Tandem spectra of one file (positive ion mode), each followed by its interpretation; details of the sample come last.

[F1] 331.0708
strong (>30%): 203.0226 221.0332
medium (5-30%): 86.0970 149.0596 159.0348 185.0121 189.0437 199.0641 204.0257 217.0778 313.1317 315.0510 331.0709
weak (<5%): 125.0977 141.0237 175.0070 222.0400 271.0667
Mass differences fit C6H10O4 to 185.0121. Fragments with one fitting formula: 86.0970 C5H12N+. RT = 0.9 min

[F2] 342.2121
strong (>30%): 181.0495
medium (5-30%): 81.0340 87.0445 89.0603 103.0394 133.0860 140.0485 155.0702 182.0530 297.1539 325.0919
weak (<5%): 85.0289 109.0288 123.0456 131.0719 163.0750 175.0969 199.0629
Best ion formula, uncertain: C14H32NO8+. RT = 1.5 min.
Peak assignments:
81.0340 C5H5O+
85.0289 C4H5O2+
87.0445 C4H7O2+
89.0603 C4H9O2+
103.0394 C4H7O3+
109.0288 C6H5O2+
133.0860 C6H13O3+
155.0702 C8H11O3+
175.0969 C8H15O4+
181.0495 C9H9O4+
297.1539 C12H25O8+ (loss of C2H7N)

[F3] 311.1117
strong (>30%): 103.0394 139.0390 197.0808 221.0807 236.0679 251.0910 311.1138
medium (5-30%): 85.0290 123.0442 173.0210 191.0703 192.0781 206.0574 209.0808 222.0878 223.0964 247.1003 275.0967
Best ion formula, uncertain: C15H19O7+. This scan alone may not settle the call. RT = 1.8 min.
Peak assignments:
85.0290 C4H5O2+
103.0394 C4H7O3+
123.0442 C7H7O2+
139.0390 C7H7O3+
191.0703 C11H11O3+
192.0781 C11H12O3+•
197.0808 C10H13O4+
206.0574 C11H10O4+•
209.0808 C11H13O4+
221.0807 C12H13O4+ (loss of C3H6O3)
223.0964 C12H15O4+ (loss of C3H4O3)
236.0679 C12H12O5+•
251.0910 C13H15O5+ (loss of C2H4O2)
311.1138 C15H19O7+ (precursor)

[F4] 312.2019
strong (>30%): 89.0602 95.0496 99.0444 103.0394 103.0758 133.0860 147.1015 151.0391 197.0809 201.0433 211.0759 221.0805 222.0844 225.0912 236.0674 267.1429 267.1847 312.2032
Best ion formula, uncertain: C13H30NO7+. This scan alone may not settle the call. RT = 1.9 min

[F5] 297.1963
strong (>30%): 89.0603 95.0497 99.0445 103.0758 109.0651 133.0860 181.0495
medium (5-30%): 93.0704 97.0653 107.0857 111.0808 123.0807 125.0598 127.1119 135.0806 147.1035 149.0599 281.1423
Fragments with one fitting formula: 127.1119 C8H15O+, 111.0808 C7H11O+, 109.0651 C7H9O+, 107.0857 C8H11+, 103.0758 C5H11O2+, 97.0653 C6H9O+, 95.0497 C6H7O+, 93.0704 C7H9+, 89.0603 C4H9O2+. Often a marker: 89.0603 (polyethylene glycol unit); isomers are possible. RT = 2.2 min

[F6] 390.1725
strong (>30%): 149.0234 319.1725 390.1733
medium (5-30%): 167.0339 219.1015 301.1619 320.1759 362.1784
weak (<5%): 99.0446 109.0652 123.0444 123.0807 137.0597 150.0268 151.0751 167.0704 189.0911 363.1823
Mass differences fit CO to 362.1784. Ranked ion formulas (unconfirmed): C21H28NO4S+, score 0.33. RT = 2.4 min

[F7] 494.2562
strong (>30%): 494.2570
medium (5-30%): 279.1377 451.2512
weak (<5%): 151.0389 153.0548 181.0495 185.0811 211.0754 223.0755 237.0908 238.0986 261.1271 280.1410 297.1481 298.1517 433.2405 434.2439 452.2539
Mass differences fit HNCO to 451.2512. Fragments with one fitting formula: 153.0548 C8H9O3+. RT = 2.5 min

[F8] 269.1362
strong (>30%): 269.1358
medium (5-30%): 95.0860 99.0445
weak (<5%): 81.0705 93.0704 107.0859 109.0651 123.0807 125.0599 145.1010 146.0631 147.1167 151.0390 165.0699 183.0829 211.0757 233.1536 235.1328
Best ion formula, uncertain: C12H22NaO5+. RT = 3.0 min.
Peak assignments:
81.0705 C6H9+
93.0704 C7H9+
95.0860 C7H11+
99.0445 C5H7O2+
107.0859 C8H11+
109.0651 C7H9O+
125.0599 C7H9O2+
145.1010 C11H13+
147.1167 C11H15+
269.1358 C12H22NaO5+ (precursor)

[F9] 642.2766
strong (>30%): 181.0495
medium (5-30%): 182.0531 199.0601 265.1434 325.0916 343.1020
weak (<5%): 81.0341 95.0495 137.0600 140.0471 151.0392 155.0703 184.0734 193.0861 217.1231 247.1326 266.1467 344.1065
Tentatively COc1cc(C(=O)OCC2OC(OC3CC4(C)COC(C)(C3)C4(O)C=CC(C)=CC(=O)O)C(O)C(O)C2O)cc(OC)c1O or a related isomer (C30H40O14, [M+NH4]+). RT = 3.0 min.
Candidates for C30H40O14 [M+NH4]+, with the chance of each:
COc1cc(C(=O)OCC2OC(OC3CC4(C)COC(C)(C3)C4(O)C=CC(C)=CC(=O)O)C(O)C(O)C2O)cc(OC)c1O (57%)
none of these (43%)
Peak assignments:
181.0495 C9H9O4+
199.0601 C9H11O5+
265.1434 C15H21O4+
325.0916 C15H17O8+
343.1020 C15H19O9+

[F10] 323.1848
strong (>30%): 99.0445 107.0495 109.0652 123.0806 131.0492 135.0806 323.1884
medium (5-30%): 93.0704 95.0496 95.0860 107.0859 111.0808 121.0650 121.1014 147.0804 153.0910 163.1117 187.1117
Ranked ion formulas (unconfirmed): C18H27O5+, score 0.83. Assuming C18H27O5+: main product ions: 187.1117 C13H15O+, 163.1117 C11H15O+, 153.0910 C9H13O2+, 147.0804 C10H11O+, 131.0492 C9H7O+, 121.0650 C8H9O+, 111.0808 C7H11O+, 109.0652 C7H9O+, 107.0859 C8H11+, 107.0495 C7H7O+, 99.0445 C5H7O2+, 95.0860 C7H11+, 95.0496 C6H7O+, 93.0704 C7H9+. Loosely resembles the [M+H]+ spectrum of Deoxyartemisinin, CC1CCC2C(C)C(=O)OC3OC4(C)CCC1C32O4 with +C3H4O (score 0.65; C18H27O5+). RT = 3.3 min

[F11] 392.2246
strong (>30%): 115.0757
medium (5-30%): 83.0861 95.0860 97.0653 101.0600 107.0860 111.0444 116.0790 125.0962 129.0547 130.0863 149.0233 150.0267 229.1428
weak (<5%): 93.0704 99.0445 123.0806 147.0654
Fragments with one fitting formula: 130.0863 C6H12NO2+, 129.0547 C6H9O3+, 115.0757 C6H11O2+, 111.0444 C6H7O2+, 107.0860 C8H11+, 101.0600 C5H9O2+, 97.0653 C6H9O+, 95.0860 C7H11+, 83.0861 C6H11+. Ranked ion formulas (unconfirmed): C22H34NO3S+, score 0.35. RT = 3.9 min

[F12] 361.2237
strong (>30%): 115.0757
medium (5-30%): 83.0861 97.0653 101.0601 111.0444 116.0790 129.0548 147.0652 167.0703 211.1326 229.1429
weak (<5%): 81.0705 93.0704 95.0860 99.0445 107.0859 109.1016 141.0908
Fragments with one fitting formula: 129.0548 C6H9O3+, 115.0757 C6H11O2+, 111.0444 C6H7O2+, 101.0601 C5H9O2+, 97.0653 C6H9O+, 83.0861 C6H11+. Ranked ion formulas (unconfirmed): C19H29N4O3+, score 0.36. RT = 3.9 min

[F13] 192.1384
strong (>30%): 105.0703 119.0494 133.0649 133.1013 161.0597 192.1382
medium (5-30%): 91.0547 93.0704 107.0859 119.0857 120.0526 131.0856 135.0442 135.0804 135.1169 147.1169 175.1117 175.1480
Ion formula C12H18NO+; adduct and structure open. RT = 3.9 min.
Peak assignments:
91.0547 C7H7+
93.0704 C7H9+ (loss of C5H9NO)
105.0703 C8H9+ (loss of C4H9NO)
107.0859 C8H11+ (loss of C4H7NO)
119.0494 C8H7O+ (loss of C4H11N)
119.0857 C9H11+ (loss of C3H7NO)
131.0856 C10H11+ (loss of C2H7NO)
133.0649 C9H9O+ (loss of C3H9N)
133.1013 C10H13+ (loss of C2H5NO)
135.1169 C10H15+ (loss of C2H3NO)
147.1169 C11H15+ (loss of CH3NO)
175.1117 C12H15O+ (loss of NH3)
192.1382 C12H18NO+ (precursor)

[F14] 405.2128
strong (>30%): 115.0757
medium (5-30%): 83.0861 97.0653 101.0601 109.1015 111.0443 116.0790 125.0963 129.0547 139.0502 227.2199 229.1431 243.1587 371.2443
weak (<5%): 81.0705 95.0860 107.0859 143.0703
Fragments with one fitting formula: 139.0502 C6H7N2O2+, 129.0547 C6H9O3+, 115.0757 C6H11O2+, 111.0443 C6H7O2+, 109.1015 C8H13+, 101.0601 C5H9O2+, 97.0653 C6H9O+, 83.0861 C6H11+. Ranked ion formulas (unconfirmed): C19H33O9+, score 0.29; C20H29N4O5+, score 0.13. RT = 4.2 min

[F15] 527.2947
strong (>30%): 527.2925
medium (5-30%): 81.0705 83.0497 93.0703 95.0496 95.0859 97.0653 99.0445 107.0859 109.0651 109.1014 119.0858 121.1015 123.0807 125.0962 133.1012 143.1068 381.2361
Likely formula C24H44N2O9 ([M+Na]+, ion C24H44N2NaO9+). Another ion of the same compound would help confirm this. RT = 4.2 min.
Peak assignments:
81.0705 C6H9+
83.0497 C5H7O+
93.0703 C7H9+
95.0496 C6H7O+
95.0859 C7H11+
97.0653 C6H9O+
99.0445 C5H7O2+
107.0859 C8H11+
109.0651 C7H9O+
109.1014 C8H13+
119.0858 C9H11+
133.1012 C10H13+
143.1068 C8H15O2+
381.2361 C18H34N2NaO5+
527.2925 C24H44N2NaO9+ (precursor)

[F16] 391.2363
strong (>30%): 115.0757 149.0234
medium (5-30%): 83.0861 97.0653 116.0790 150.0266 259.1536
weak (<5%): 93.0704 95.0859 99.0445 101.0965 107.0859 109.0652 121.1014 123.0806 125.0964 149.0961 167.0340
Fragments with one fitting formula: 115.0757 C6H11O2+, 97.0653 C6H9O+, 83.0861 C6H11+. RT = 4.2 min

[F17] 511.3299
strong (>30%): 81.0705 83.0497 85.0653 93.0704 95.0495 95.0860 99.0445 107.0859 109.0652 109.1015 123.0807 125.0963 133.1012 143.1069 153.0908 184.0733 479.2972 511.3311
Fragments with one fitting formula: 143.1069 C8H15O2+, 133.1012 C10H13+, 109.1015 C8H13+, 109.0652 C7H9O+, 107.0859 C8H11+, 99.0445 C5H7O2+, 95.0860 C7H11+, 95.0495 C6H7O+, 93.0704 C7H9+, 85.0653 C5H9O+, 83.0497 C5H7O+, 81.0705 C6H9+. RT = 4.2 min

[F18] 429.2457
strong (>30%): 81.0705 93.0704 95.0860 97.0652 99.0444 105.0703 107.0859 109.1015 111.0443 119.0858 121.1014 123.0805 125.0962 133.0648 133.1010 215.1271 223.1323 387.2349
Possibly a dimer of the ion at 215.1271. Mass differences fit C2H2O to 387.2349. Fragments with one fitting formula: 133.1010 C10H13+, 119.0858 C9H11+, 111.0443 C6H7O2+, 109.1015 C8H13+, 107.0859 C8H11+, 105.0703 C8H9+, 99.0444 C5H7O2+, 97.0652 C6H9O+, 95.0860 C7H11+, 93.0704 C7H9+, 81.0705 C6H9+. Ranked ion formulas (unconfirmed): C26H37O3S+, score 0.33; C20H38NaO8+, score 0.10. RT = 4.5 min

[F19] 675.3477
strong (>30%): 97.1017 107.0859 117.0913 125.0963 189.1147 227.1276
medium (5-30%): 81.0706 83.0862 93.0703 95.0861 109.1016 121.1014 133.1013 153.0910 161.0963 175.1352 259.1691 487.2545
Fragments with one fitting formula: 133.1013 C10H13+, 117.0913 C6H13O2+, 109.1016 C8H13+, 107.0859 C8H11+, 97.1017 C7H13+, 95.0861 C7H11+, 93.0703 C7H9+, 83.0862 C6H11+, 81.0706 C6H9+. Ranked ion formulas (unconfirmed): C35H51N2O11+, score 0.13. RT = 4.7 min

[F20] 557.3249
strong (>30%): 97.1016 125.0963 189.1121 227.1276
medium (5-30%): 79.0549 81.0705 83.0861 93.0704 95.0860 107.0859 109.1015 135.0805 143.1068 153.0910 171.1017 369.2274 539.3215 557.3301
Fragments with one fitting formula: 171.1017 C9H15O3+, 143.1068 C8H15O2+, 109.1015 C8H13+, 107.0859 C8H11+, 97.1016 C7H13+, 95.0860 C7H11+, 93.0704 C7H9+, 83.0861 C6H11+, 81.0705 C6H9+, 79.0549 C6H7+. Ranked ion formulas (unconfirmed): C36H45O5+, score 0.27. RT = 4.8 min

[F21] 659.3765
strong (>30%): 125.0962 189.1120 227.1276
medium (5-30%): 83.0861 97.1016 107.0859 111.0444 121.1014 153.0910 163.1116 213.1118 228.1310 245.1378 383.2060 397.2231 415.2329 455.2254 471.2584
Fragments with one fitting formula: 111.0444 C6H7O2+, 107.0859 C8H11+, 97.1016 C7H13+, 83.0861 C6H11+. Ranked ion formulas (unconfirmed): C35H56NaO10+, score 0.11; C37H55O10+, score 0.10. RT = 4.9 min

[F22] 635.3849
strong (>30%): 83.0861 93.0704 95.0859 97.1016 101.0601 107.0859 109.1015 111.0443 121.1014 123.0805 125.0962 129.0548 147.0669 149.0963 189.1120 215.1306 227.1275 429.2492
Fragments with one fitting formula: 147.0669 C7H7N4+, 129.0548 C6H9O3+, 111.0443 C6H7O2+, 109.1015 C8H13+, 107.0859 C8H11+, 101.0601 C5H9O2+, 97.1016 C7H13+, 95.0859 C7H11+, 93.0704 C7H9+, 83.0861 C6H11+. RT = 4.9 min

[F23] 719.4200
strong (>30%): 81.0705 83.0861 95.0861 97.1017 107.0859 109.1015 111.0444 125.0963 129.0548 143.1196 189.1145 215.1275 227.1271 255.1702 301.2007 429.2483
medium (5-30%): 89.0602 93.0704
Fragments with one fitting formula: 129.0548 C6H9O3+, 111.0444 C6H7O2+, 109.1015 C8H13+, 107.0859 C8H11+, 97.1017 C7H13+, 95.0861 C7H11+, 93.0704 C7H9+, 89.0602 C4H9O2+, 83.0861 C6H11+, 81.0705 C6H9+. Often a marker: 89.0602 (polyethylene glycol unit); isomers are possible. RT = 5.0 min

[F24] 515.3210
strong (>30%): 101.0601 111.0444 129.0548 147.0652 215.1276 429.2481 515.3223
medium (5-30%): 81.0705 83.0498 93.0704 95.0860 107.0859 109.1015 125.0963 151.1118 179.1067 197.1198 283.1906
Best ion formula, uncertain: C27H47O9+. Another ion of the same compound would help confirm this. RT = 5.0 min.
Peak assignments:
81.0705 C6H9+
83.0498 C5H7O+
93.0704 C7H9+
95.0860 C7H11+
101.0601 C5H9O2+
107.0859 C8H11+
109.1015 C8H13+
111.0444 C6H7O2+
129.0548 C6H9O3+
147.0652 C6H11O4+
151.1118 C10H15O+
179.1067 C11H15O2+
215.1276 C11H19O4+
283.1906 C16H27O4+
429.2481 C22H37O8+ (loss of C5H10O)
515.3223 C27H47O9+ (precursor)

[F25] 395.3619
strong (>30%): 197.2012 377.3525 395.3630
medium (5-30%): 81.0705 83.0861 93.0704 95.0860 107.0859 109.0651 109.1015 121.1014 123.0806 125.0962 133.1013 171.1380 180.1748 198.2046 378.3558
Best ion formula, uncertain: C24H47N2O2+. RT = 5.0 min.
Peak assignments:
81.0705 C6H9+
83.0861 C6H11+
93.0704 C7H9+
95.0860 C7H11+
107.0859 C8H11+
109.0651 C7H9O+
109.1015 C8H13+
133.1013 C10H13+
171.1380 C10H19O2+
180.1748 C12H22N+
197.2012 C12H25N2+
377.3525 C24H45N2O+ (loss of H2O)
395.3630 C24H47N2O2+ (precursor)

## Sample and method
Source given for the study: environmental samples
Instrument: Q Exactive
Study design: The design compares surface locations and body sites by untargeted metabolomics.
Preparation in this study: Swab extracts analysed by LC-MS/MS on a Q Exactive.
Sample: material: car surface swab
Project: MS Human habitat Group 3
Repository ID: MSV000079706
